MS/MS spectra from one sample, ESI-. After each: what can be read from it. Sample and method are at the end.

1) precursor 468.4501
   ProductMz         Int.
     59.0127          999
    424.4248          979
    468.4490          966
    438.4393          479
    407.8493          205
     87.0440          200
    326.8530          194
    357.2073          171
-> Composition C30H59O3-; not identified further. The selected precursor is its M+1 isotope peak. The spectrum may be mixed. Retention 774 s. CE 30.

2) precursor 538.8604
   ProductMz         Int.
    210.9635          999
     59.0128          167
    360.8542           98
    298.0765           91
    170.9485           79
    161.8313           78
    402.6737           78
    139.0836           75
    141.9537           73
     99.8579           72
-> Reads as inorganic or metal-containing ion. Retention 776 s. CE 30.

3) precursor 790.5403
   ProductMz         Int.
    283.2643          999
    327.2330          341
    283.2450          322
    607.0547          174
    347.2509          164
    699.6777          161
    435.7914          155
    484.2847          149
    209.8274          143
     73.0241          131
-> C45H77NO8P-; most likely C45H78NO8P as [M-H]-. No structure assigned. Class: Glycerophospholipids. Retention 771 s. CE 30.
Peak formulas, by exact mass: m/z 283.2643 C18H35O2- | m/z 327.2330 C22H31O2-

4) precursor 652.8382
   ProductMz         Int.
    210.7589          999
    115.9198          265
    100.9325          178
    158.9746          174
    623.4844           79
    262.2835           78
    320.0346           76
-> Reads as inorganic or metal-containing ion. Retention 773 s. CE 30.

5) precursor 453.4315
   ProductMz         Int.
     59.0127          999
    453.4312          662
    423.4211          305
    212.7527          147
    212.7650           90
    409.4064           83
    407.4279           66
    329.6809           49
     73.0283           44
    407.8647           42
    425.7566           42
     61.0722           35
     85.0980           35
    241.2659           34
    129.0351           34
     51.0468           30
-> Composition C29H57O3-; not identified further. Retention 768 s. CE 30.

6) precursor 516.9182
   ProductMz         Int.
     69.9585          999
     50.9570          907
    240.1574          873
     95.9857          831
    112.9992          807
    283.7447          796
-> Reads as inorganic or metal-containing ion. Retention 775 s. CE 30.

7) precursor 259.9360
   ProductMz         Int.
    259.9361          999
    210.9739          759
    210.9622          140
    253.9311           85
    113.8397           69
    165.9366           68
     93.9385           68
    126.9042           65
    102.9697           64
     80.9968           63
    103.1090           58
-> Reads as inorganic or metal-containing ion. Retention 767 s. CE 30.

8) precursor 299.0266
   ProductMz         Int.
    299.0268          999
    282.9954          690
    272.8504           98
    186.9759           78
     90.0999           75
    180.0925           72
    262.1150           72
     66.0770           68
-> Candidate ion formulas, none certain: C9H7N4O8- 0.12. Retention 770 s. CE 30.

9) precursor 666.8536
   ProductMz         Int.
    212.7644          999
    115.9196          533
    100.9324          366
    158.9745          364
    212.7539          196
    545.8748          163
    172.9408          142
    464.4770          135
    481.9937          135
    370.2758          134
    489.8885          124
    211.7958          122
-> Reads as inorganic or metal-containing ion. Retention 770 s. CE 30.

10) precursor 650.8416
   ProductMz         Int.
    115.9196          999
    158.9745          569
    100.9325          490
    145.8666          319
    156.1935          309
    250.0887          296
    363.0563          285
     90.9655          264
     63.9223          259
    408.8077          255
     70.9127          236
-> Reads as inorganic or metal-containing ion. Retention 769 s. CE 30.

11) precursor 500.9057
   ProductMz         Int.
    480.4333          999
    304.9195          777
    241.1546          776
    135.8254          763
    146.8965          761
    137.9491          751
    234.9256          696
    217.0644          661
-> Reads as inorganic or metal-containing ion. Retention 770 s. CE 30.

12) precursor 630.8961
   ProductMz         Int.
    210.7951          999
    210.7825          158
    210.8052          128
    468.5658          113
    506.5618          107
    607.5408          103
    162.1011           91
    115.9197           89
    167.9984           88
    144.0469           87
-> Reads as inorganic or metal-containing ion. Retention 770 s. CE 30.

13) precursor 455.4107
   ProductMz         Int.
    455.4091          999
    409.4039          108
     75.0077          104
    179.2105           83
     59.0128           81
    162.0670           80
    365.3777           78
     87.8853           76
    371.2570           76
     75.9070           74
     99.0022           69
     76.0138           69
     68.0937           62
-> Ion formula probably C28H55O4-. Retention 774 s. CE 30.

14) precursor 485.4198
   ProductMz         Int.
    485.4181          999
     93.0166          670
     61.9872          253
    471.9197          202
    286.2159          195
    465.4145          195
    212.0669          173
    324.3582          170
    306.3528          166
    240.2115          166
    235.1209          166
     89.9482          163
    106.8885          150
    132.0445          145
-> Ion formula probably C29H57O5-. Another ion of the same compound would help confirm this. Much of the strong signal is not assigned to this ion. The spectrum may be mixed. Retention 770 s. CE 30.

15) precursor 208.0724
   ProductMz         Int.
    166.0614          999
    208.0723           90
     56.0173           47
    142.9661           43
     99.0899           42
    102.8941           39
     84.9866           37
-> Candidate ion formulas, none certain: C9H10N3O3- 0.09. Neutral losses: C2H2O to 166.0614. Retention 768 s. CE 30.

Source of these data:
Mass spectrometer: Thermo Q Exactive HF-X Orbitrap
Method: reversed phase C30, polarity switching
Run type: pooled QC
Run details: sec fraction: QC Pool; sample source: Plasma VLDL Fraction; chromatography: Reversed phase; Thermo Accucore C30 (150 x 2.1 mm, 2.6 µm)
Dataset: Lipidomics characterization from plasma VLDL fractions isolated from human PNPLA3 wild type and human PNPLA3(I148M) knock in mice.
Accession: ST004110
